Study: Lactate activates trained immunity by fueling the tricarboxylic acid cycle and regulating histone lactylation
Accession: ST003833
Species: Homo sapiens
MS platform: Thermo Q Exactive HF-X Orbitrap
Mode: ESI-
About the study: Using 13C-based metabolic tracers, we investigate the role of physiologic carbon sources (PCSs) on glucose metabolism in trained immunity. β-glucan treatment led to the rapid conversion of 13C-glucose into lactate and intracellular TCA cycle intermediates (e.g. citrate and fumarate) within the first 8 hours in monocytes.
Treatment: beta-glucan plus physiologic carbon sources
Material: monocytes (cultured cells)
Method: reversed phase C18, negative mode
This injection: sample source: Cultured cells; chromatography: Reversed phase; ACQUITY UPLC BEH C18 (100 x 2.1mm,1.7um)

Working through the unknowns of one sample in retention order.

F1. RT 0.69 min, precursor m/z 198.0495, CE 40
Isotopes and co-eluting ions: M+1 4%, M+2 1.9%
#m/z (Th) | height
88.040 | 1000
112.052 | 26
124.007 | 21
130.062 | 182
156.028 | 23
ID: C5H9N3NaO4-; most likely C4H9N3O2 as [M-H+HCOONa]-. No structure assigned. Another ion of the same compound would help confirm this.
Fragment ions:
  m/z 88.040 C3H6NO2-
  m/z 130.062 C4H8N3O2-

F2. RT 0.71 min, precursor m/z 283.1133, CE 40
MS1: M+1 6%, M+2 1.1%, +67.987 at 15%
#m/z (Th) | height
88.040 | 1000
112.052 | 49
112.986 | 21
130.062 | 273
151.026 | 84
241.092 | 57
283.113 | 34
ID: Candidate ion formulas, none certain: C9H19N2O8- (91% of fragment height).

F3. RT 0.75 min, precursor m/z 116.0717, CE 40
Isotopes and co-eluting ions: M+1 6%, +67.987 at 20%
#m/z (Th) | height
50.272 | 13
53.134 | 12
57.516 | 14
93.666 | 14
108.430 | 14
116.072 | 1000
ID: Tentative composition C5H10NO2-. This scan alone may not settle the call.

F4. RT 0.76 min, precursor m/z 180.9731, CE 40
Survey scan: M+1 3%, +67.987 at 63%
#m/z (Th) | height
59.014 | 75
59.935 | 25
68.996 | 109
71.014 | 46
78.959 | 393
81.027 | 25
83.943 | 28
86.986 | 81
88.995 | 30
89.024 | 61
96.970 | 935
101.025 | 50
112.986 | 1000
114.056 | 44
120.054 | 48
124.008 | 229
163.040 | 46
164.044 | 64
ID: Composition C3HF3NaO4-; not identified further. Another ion of the same compound would help confirm this. Some main peaks are unassigned, so the spectrum may be mixed.

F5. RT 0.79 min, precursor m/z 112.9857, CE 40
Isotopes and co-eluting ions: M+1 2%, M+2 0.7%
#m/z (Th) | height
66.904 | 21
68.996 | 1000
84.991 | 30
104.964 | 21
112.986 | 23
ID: Likely Trifluoroacetic acid, O=C(O)C(F)(F)F (C2HF3O2, [M-H]-). This scan alone may not settle the call.
Fragment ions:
  m/z 68.996 CF3-
  m/z 112.986 C2F3O2- precursor
Ranked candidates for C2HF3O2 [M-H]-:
  0.77 Trifluoroacetic acid, O=C(O)C(F)(F)F
  0.23 not listed

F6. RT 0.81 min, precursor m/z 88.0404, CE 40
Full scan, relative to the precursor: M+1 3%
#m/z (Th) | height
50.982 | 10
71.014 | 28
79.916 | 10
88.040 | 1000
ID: C3H6NO2-; most likely C3H7NO2 as [M-H]-. No structure assigned.
Fragment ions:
  m/z 71.014 C3H3O2-
  m/z 88.040 C3H6NO2- precursor
Ranked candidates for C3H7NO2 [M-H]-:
  0.30 Alanine, CC(N)C(=O)O
  0.06 Lactamide, CC(O)C(N)=O
  0.04 2-amino-3-methyloxiran-2-ol, CC1OC1(N)O
  0.60 not listed

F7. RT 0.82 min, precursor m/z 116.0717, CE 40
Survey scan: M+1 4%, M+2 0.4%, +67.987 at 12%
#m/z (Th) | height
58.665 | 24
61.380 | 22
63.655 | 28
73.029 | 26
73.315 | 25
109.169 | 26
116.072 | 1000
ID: Tentative composition C5H10NO2-. This scan alone may not settle the call.

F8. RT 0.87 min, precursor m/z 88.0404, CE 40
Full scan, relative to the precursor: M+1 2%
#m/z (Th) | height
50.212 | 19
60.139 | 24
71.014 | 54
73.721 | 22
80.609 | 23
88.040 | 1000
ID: Composition C3H6NO2-; not identified further. This scan alone may not settle the call.
